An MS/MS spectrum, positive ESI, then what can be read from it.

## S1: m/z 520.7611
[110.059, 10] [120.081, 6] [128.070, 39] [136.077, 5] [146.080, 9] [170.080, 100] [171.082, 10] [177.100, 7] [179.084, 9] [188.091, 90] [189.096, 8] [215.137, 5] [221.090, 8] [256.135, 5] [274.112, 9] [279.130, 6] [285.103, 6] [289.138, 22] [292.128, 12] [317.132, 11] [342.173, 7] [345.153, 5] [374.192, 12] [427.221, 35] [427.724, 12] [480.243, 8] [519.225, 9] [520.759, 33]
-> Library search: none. Formula: undetermined. Low-mass fragments fit 146.080 C6H12NO3+, 120.081 C8H10N+. Observed at 2.4 min.

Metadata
Organism or sample type: Mus musculus
Acquired on: maXis
Study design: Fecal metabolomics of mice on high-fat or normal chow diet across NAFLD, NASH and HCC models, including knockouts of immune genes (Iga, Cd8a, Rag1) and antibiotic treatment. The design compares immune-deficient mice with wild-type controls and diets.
Antibiotics: none
Extract: ethanol-water (9:1)
Material: feces
Treatment: normal chow diet
Method: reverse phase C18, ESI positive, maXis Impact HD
Strain: C57Bl/6
Time: 6 months
Study: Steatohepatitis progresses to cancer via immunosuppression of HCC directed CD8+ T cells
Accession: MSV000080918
